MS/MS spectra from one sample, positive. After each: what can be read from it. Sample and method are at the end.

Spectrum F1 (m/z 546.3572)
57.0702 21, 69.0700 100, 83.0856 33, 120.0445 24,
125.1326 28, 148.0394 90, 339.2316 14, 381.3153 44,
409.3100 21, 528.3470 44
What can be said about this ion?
Precursor loses H2O to 528.3470. Ranked ion formulas (unconfirmed): C35H48NO4+, score 0.88. If C35H48NO4+: fragments: 528.3470 C35H46NO3+, 409.3100 C28H41O2+, 381.3153 C27H41O+, 339.2316 C23H31O2+, 148.0394 C8H6NO2+, 125.1326 C9H17+, 120.0445 C7H6NO+, 83.0856 C6H11+, 69.0700 C5H9+, 57.0702 C4H9+. Retention time: 543 s.

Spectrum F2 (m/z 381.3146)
57.0702 4 C4H9+, 69.0700 21 C5H9+, 81.0700 7 C6H9+, 83.0856 6 C6H11+,
147.0805 4 C10H11O+, 149.0962 8 C10H13O+, 161.0961 19 C11H13O+, 175.1118 5 C12H15O+,
255.1744 6 C18H23O+, 381.3149 100 C27H41O+ precursor
Best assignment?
Tentative composition C27H41O+. Retention time: 543 s.

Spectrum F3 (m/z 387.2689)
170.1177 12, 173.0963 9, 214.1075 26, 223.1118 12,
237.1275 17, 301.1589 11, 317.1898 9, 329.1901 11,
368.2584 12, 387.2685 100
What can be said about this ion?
Fragments with one fitting formula: 170.1177 C9H16NO2+. Retention time: 537 s.

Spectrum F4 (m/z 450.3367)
57.0702 11 C4H9+, 69.0700 59 C5H9+, 83.0855 16 C6H11+, 133.1012 8 C10H13+,
189.0911 21 C12H13O2+, 283.1693 6 C19H23O2+, 285.1849 19 C19H25O2+, 381.3158 6 C27H41O+ loss of C3H3NO,
409.3100 100 C28H41O2+ loss of C2H3N, 410.3134 20
Identity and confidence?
Tentative composition C30H44NO2+. This ion alone may not settle the call. Retention time: 541 s.

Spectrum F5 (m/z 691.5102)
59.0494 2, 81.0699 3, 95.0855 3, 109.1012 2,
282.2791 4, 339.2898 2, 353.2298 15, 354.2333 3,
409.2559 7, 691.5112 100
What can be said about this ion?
Fragments with one fitting formula: 109.1012 C8H13+, 95.0855 C7H11+, 81.0699 C6H9+, 59.0494 C3H7O+. Retention time: 543 s.

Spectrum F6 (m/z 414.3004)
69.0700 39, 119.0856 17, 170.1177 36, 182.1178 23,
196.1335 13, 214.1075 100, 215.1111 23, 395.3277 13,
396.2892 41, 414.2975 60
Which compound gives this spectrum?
Precursor loses H2O to 396.2892. Fragments with one fitting formula: 170.1177 C9H16NO2+, 119.0856 C9H11+, 69.0700 C5H9+. Retention time: 540 s.

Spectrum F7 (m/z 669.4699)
67.0544 2 C5H7+, 81.0699 3 C6H9+, 95.0856 3 C7H11+, 317.2087 7 C18H30NaO3+,
333.2036 37 C18H30NaO4+, 334.2068 4, 337.2737 3 C21H37O3+, 373.2352 3 C21H34NaO4+,
389.2298 5 C21H34NaO5+, 669.4698 100 C39H66NaO7+ precursor
Which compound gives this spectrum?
Tentative composition C39H66NaO7+. Retention time: 542 s.

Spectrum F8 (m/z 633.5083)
67.0544 56 C5H7+, 81.0699 73 C6H9+, 93.0699 40 C7H9+, 95.0856 73 C7H11+,
109.1012 45 C8H13+, 121.1012 45, 135.1169 43 C10H15+, 149.1326 37 C11H17+,
243.2108 35 C18H27+, 261.2214 100 C18H29O+
What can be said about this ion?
Tentative composition C39H69O6+. Retention time: 542 s.

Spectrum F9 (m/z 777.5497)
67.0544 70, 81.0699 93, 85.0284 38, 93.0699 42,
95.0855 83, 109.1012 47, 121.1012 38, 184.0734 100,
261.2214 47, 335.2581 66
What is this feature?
Fragments with one fitting formula: 109.1012 C8H13+, 95.0855 C7H11+, 93.0699 C7H9+, 85.0284 C4H5O2+, 81.0699 C6H9+, 67.0544 C5H7+. Retention time: 538 s.

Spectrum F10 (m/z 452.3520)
57.0702 12 C4H9+, 69.0699 74 C5H9+, 83.0855 21 C6H11+, 95.0855 6 C7H11+,
125.1324 11 C9H17+, 191.1066 14 C12H15O2+, 285.1847 5 C19H25O2+, 287.2004 10 C19H27O2+,
411.3254 100 C28H43O2+ loss of C2H3N, 412.3287 18
Best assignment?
Tentative composition C30H46NO2+. This ion alone may not settle the call. Retention time: 536 s.

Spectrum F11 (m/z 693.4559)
59.0494 70 C3H7O+, 81.0699 39 C6H9+, 125.0961 42 C8H13O+, 211.0942 96 C9H16NaO4+,
227.1278 50 C12H19O4+, 282.2791 63, 353.2299 52 C18H34NaO5+, 354.2332 49,
437.2142 67 C21H34NaO8+, 505.3501 100 C28H50NaO6+
What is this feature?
Tentative composition C37H66NaO10+. Retention time: 542 s.

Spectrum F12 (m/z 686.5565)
59.0494 37 C3H7O+, 67.0544 25 C5H7+, 81.0700 26 C6H9+, 83.0856 20 C6H11+,
95.0856 25 C7H11+, 109.1012 33 C8H13+, 229.1436 47 C12H21O4+, 339.2893 100 C21H39O3+,
493.3890 48, 533.4207 34
Annotation?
Tentative composition C39H76NO8+. Retention time: 540 s.

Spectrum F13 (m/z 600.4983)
62.0595 10 C2H8NO+, 67.0535 13 C5H7+, 69.0692 8 C5H9+, 81.0690 18 C6H9+,
93.0689 8, 95.0856 15 C7H11+, 109.1013 7 C8H13+, 121.1013 7,
306.2793 100 C20H36NO+, 307.2832 11
What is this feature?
Composition C38H66NO4+; not identified further. A better scan would help confirm this. Retention time: 540 s.

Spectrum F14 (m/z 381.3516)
57.0702 17 C4H9+, 69.0700 26 C5H9+, 81.0700 56 C6H9+, 83.0856 17 C6H11+,
95.0856 24 C7H11+, 133.1013 30 C10H13+, 145.1013 45 C11H13+, 147.1169 26 C11H15+,
159.1169 42 C12H15+, 381.3530 100 C28H45+ precursor
What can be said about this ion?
C28H45+; most likely C28H48O2 as [M+H-2H2O]+. No structure assigned. Likely class: Steroids and steroid derivatives. Retention time: 539 s.

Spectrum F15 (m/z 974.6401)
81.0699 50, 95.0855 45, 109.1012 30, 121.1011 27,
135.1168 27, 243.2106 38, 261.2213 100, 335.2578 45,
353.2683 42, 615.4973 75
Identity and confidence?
Fragments with one fitting formula: 135.1168 C10H15+, 109.1012 C8H13+, 95.0855 C7H11+, 81.0699 C6H9+. Retention time: 538 s.

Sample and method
Organism: Alternaria
Acquired on: Q Exactive
Study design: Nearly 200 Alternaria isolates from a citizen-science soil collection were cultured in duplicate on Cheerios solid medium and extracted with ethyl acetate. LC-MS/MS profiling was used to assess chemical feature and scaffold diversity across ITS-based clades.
This injection: method: C18 reverse phase, positive ESI, Q Exactive; time: 3 weeks; extract: ethyl acetate; material: fungal culture extract
Title: Chemical and Genetic Fungal Diversity
Accession: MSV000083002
